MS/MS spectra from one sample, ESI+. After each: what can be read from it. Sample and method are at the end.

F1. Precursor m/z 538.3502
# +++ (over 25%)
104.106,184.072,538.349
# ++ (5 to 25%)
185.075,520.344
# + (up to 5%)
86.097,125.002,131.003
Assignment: Likely the lipid LPC 18:1;O (C26H52NO8P, [M+H]+). Confidence 0.90. It comes off at 6.0 min.
Assigned peaks: 104.106 C5H14NO+; 184.072 C5H15NO4P+; 538.349 C26H53NO8P+ precursor

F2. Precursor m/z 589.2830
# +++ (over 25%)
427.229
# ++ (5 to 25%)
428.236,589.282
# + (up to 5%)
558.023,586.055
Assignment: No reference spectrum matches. Ranked ion formulas (unconfirmed): C28H45O13+, score 0.11. Neutral losses: C6H10O5 to 427.229. It comes off at 4.9 min.

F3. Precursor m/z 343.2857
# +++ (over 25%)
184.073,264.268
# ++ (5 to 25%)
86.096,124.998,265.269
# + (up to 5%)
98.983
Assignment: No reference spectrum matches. Ranked ion formulas (unconfirmed): C21H35N4+, score 0.09. Low-mass fragments fit 86.096 C5H12N+. It comes off at 8.8 min.

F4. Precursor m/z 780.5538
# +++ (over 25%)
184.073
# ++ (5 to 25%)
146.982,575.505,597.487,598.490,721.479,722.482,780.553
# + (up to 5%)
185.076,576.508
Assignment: Best ion formula, uncertain: C42H80NNaO8P+. Class: Glycerophospholipids. Confidence 0.62. It comes off at 10.2 min.
Assigned peaks: 146.982 C2H5NaO4P+; 575.505 C37H67O4+; 721.479 C39H71NaO8P+ (loss of C3H9N); 780.553 C42H80NNaO8P+ precursor

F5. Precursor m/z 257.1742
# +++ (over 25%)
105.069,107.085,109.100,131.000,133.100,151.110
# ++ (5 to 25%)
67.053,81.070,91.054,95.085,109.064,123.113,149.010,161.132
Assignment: Ion C14H25O4+, likely [M+H]+ of C14H24O4; structure open. Confidence 0.83. It comes off at 6.3 min.
Assigned peaks: 67.053 C5H7+; 81.070 C6H9+; 91.054 C7H7+; 95.085 C7H11+; 105.069 C8H9+; 107.085 C8H11+; 109.064 C7H9O+; 109.100 C8H13+; 133.100 C10H13+; 151.110 C10H15O+; 161.132 C12H17+ (loss of C2H8O4)

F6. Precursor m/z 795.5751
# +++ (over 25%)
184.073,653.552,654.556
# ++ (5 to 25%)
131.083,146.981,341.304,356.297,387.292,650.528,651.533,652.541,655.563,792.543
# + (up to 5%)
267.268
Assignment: Best ion formula, uncertain: C45H81NO8P+. Class: Glycerophospholipids. The selected precursor is its M+1 isotope peak. Confidence 0.87. It comes off at 10.4 min.

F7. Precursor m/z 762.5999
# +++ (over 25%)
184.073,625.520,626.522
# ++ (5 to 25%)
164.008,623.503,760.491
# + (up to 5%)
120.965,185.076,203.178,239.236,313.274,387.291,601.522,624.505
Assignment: Best ion formula, uncertain: C42H85NO8P+. Confidence 0.58. It comes off at 9.2 min.
Assigned peaks: 184.073 C5H15NO4P+; 239.236 C16H31O+; 313.274 C19H37O3+; 623.503 C34H72O7P+

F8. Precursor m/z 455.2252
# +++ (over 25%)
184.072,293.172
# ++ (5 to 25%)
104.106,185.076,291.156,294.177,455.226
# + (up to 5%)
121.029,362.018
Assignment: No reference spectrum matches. No confident formula. Neutral losses: C6H10O5 to 293.172. Low-mass fragments fit 104.106 C5H14NO+. It comes off at 4.5 min.

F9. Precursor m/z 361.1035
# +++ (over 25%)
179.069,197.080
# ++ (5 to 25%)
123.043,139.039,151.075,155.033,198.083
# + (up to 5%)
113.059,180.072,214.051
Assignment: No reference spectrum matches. Ranked ion formulas (unconfirmed): C17H17N2O7+, score 0.45. It comes off at 4.5 min.

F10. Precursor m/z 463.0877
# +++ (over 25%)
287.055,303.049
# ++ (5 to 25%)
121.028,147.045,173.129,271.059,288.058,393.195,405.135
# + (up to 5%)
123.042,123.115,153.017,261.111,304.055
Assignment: The ion is C21H19O12+. Class: Flavonoids. Confidence 0.93. It comes off at 4.2 min.
Assigned peaks: 121.028 C7H5O2+; 153.017 C7H5O4+; 271.059 C15H11O5+; 287.055 C15H11O6+; 303.049 C15H11O7+
Chance of each structure: Scutellarein-7-glucuronide, O=C(O)C1OC(Oc2cc3oc(-c4ccc(O)cc4)cc(=O)c3c(O)c2O)C(O)C(O)C1O as [M+H]+, p=13%; Luteolin 7-glucuronide, O=C(O)C1OC(Oc2cc(O)c3c(=O)cc(-c4ccc(O)c(O)c4)oc3c2)C(O)C(O)C1O as [M+H]+, p=6%; O=C(O)C1OC(Oc2cc3c(O)cc(O)cc3[o+]c2-c2ccc(O)c(O)c2)C(O)C(O)C1O as [M]+, p=5%; something else, p=76%

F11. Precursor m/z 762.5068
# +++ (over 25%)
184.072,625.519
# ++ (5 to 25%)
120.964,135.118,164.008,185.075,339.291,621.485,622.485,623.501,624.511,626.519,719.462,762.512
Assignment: Best ion formula, uncertain: C41H74NNaO8P+. Class: Glycerophospholipids. Another ion of the same compound would help confirm this. Confidence 0.85. It comes off at 7.9 min.
Assigned peaks: 135.118 C10H15+; 164.008 C2H8NNaO4P+; 625.519 C39H70NaO4+; 719.462 C39H69NaO8P+ (loss of C2H5N)

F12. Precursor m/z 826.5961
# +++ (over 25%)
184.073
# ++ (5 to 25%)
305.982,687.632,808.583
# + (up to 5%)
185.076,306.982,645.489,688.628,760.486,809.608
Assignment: Ion C46H85NO9P+, likely [M+H]+ of C46H84NO9P; structure open. Class: Glycerophospholipids. Confidence 0.80. It comes off at 9.3 min.
Assigned peaks: 184.073 C5H15NO4P+; 808.583 C46H83NO8P+ (loss of H2O)

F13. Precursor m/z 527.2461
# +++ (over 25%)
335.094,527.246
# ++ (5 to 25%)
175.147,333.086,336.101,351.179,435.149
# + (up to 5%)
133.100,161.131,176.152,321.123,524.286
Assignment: Best ion formula, uncertain: C24H40NaO11+. Confidence 0.88. It comes off at 4.0 min.

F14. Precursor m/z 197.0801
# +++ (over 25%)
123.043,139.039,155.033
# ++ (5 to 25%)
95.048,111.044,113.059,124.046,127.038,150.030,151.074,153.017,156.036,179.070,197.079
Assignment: [M+H]+ of C10H12O4; best candidate, uncertain: 1-(2,4,6-trihydroxyphenyl)butan-1-one, CCCC(=O)c1c(O)cc(O)cc1O. Class: Organooxygen compounds. Confidence 0.53. It comes off at 4.1 min.
Assigned peaks: 95.048 C6H7O+; 111.044 C6H7O2+ (loss of C4H6O2); 113.059 C6H9O2+ (loss of C4H4O2); 123.043 C7H7O2+ (loss of C3H6O2); 127.038 C6H7O3+ (loss of C4H6O); 139.039 C7H7O3+ (loss of C3H6O); 151.074 C9H11O2+ (loss of CH2O2); 153.017 C7H5O4+ (loss of C3H8); 155.033 C7H7O4+ (loss of C3H6); 179.070 C10H11O3+ (loss of H2O); 197.079 C10H13O4+ precursor
Chance of each structure for C10H12O4 [M+H]+: 1-(2,4,6-trihydroxyphenyl)butan-1-one, CCCC(=O)c1c(O)cc(O)cc1O, p=53%; 2',4',5'-Trihydroxybutyrophenone, CCCC(=O)c1cc(O)c(O)cc1O, p=17%; 1-(2,3,5-trihydroxyphenyl)butan-1-one, CCCC(=O)c1cc(O)cc(O)c1O, p=3%; 1-(2,3,4-trihydroxyphenyl)butan-1-one, CCCC(=O)c1ccc(O)c(O)c1O, p=3%; something else, p=24%

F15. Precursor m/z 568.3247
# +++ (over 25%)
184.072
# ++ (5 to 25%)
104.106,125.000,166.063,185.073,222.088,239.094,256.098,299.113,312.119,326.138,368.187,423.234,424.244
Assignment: A weak lead: PC 18:1;O2, C26H50NO10P, [M+H]+. Confidence 0.59. It comes off at 6.5 min.
Assigned peaks: 104.106 C5H14NO+; 125.000 C2H6O4P+; 184.072 C5H15NO4P+; 222.088 C8H17NO4P+; 256.098 C15H14NO3+; 299.113 C14H19O7+; 326.138 C12H25NO7P+; 423.234 C23H35O7+; 424.244 C19H39NO7P+

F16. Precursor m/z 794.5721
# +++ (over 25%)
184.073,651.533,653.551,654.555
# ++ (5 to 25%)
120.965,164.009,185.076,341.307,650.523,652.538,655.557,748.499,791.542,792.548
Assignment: Best ion formula, uncertain: C45H81NO8P+. Class: Glycerophospholipids. A better scan would help confirm this. Confidence 0.90. It comes off at 10.4 min.
Assigned peaks: 164.009 C4H7NO4P+; 650.523 C39H73NO4P+; 653.551 C43H73O4+

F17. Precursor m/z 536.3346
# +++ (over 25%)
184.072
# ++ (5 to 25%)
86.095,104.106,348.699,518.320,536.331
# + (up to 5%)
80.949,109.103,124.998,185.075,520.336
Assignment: A weak lead: LPC 18:2;O, C26H50NO8P, [M+H]+. Confidence 0.93. It comes off at 6.1 min.
Assigned peaks: 86.095 C5H12N+; 104.106 C5H14NO+; 184.072 C5H15NO4P+; 518.320 C26H49NO7P+ (loss of H2O); 536.331 C26H51NO8P+ precursor

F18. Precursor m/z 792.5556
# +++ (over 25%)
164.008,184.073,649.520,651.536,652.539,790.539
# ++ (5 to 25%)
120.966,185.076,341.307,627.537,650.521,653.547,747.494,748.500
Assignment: Best ion formula, uncertain: C45H79NO8P+. Class: Glycerophospholipids. Confidence 0.73. It comes off at 10.1 min.
Assigned peaks: 184.073 C5H15NO4P+; 627.537 C41H71O4+; 651.536 C43H71O4+; 652.539 C39H75NO4P+; 653.547 C43H73O4+; 747.494 C43H72O8P+ (loss of C2H7N)

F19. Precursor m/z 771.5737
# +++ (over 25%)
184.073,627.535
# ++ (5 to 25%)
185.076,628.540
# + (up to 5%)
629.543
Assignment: Best ion formula, uncertain: C43H81NO8P+. The selected precursor is its M+1 isotope peak. Confidence 0.71. It comes off at 9.9 min.

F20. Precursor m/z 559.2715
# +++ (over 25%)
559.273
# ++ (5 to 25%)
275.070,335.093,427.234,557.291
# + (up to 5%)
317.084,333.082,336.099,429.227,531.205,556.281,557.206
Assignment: Ion C25H44NaO12+, likely [M+Na]+ of C25H44O12; structure open. Confidence 0.86. It comes off at 5.0 min.
Assigned peaks: 333.082 C13H17O10+; 427.234 C22H35O8+; 559.273 C25H44NaO12+ precursor

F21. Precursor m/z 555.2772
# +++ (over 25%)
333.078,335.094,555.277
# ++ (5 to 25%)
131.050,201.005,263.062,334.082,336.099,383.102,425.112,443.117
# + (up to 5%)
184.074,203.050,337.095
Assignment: Ion C26H44NaO11+, likely [M+Na]+ of C26H44O11; structure open. Confidence 0.83. It comes off at 4.8 min.
Assigned peaks: 131.050 C9H7O+; 263.062 C6H15O11+; 555.277 C26H44NaO11+ precursor

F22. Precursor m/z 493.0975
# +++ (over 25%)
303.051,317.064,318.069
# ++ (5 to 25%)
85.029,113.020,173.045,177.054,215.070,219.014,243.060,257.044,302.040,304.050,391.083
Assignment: Likely COc1cc(-c2oc3cc(O)cc(O)c3c(=O)c2OC2OC(C(=O)O)C(O)C(O)C2O)ccc1O or a close isomer (C22H20O13, [M+H]+). Class: Flavonoids. Confidence 0.71. It comes off at 4.3 min.
Assigned peaks: 85.029 C4H5O2+; 173.045 C7H9O5+; 177.054 C10H9O3+; 215.070 C13H11O3+; 219.014 C7H7O8+; 257.044 C14H9O5+; 303.051 C15H11O7+; 317.064 C16H13O7+

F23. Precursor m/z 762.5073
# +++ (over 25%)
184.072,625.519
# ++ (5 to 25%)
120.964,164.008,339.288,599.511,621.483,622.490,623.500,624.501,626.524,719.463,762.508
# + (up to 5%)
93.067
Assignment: Best ion formula, uncertain: C41H74NNaO8P+. Class: Glycerophospholipids. A better scan would help confirm this. Confidence 0.86. It comes off at 8.4 min.
Assigned peaks: 164.008 C2H8NNaO4P+; 599.511 C36H72O4P+; 625.519 C39H70NaO4+; 719.463 C39H69NaO8P+ (loss of C2H5N); 762.508 C41H74NNaO8P+ precursor

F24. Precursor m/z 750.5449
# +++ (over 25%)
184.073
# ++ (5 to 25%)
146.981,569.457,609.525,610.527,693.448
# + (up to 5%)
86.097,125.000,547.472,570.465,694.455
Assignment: Best ion formula, uncertain: C41H78NNaO7P+. Another ion of the same compound would help confirm this. Confidence 0.68. It comes off at 9.0 min.
Assigned peaks: 146.981 C2H5NaO4P+

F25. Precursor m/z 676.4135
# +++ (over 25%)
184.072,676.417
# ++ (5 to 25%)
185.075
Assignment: Ion C34H63NO10P+, likely [M+H]+ of C34H62NO10P; structure open. Confidence 0.72. It comes off at 8.3 min.
Assigned peaks: 184.072 C5H15NO4P+; 676.417 C34H63NO10P+ precursor

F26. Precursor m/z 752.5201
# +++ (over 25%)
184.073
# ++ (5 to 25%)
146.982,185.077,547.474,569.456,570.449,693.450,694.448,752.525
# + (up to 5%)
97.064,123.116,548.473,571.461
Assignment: Best ion formula, uncertain: C42H75NO8P+. Confidence 0.50. It comes off at 8.5 min.
Assigned peaks: 184.073 C5H15NO4P+; 547.474 C35H63O4+; 548.473 C31H67NO4P+; 693.450 C39H66O8P+ (loss of C3H9N); 694.448 C38H65NO8P+ (loss of C4H10); 752.525 C42H75NO8P+ precursor

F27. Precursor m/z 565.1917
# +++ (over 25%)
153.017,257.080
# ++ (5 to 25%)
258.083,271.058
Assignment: Tentatively CC1OC(OCC2OC(Oc3cc(O)c4c(c3)OC(c3ccccc3)CC4=O)C(O)C(O)C2O)C(O)C(O)C1O or a related isomer (C27H32O13, [M+H]+). Class: Flavonoids. Confidence 0.52. It comes off at 4.7 min.
Assigned peaks: 153.017 C7H5O4+; 257.080 C15H13O4+; 271.058 C15H11O5+
Chance of each structure for C27H32O13 [M+H]+: CC1OC(OCC2OC(Oc3cc(O)c4c(c3)OC(c3ccccc3)CC4=O)C(O)C(O)C2O)C(O)C(O)C1O, p=24%; Pinocembrin 7-rhamnosylglucoside, CC1OC(OC2C(Oc3cc(O)c4c(c3)OC(c3ccccc3)CC4=O)OC(CO)C(O)C2O)C(O)C(O)C1O, p=17%; CC1OC(OC2C(O)C(CO)OC(Oc3cc(O)c4c(c3)OC(c3ccccc3)CC4=O)C2O)C(O)C(O)C1O, p=4%; something else, p=55%

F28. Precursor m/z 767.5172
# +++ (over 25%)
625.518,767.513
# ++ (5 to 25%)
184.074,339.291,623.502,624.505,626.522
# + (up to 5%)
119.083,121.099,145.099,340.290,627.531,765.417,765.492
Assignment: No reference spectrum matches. No confident formula. It comes off at 7.5 min.

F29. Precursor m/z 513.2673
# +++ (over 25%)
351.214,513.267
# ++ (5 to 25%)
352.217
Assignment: Ion C24H42NaO10+, likely [M+Na]+ of C24H42O10; structure open. Confidence 0.80. It comes off at 4.7 min.

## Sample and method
Source given for the study: food metagenome
MS platform: maXis
Study design: Untargeted metabolomics of food samples from a human diet study, extracted with ethanol and analysed by LC-MS on a QTOF instrument.
Preparation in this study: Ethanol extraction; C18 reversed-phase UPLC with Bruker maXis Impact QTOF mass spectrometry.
Material: food
Extract: ethanol
Method: C18 RP-UPLC, Bruker maXis Impact QTOF
Data set: ONR - Human Diet - QTOF
Accession: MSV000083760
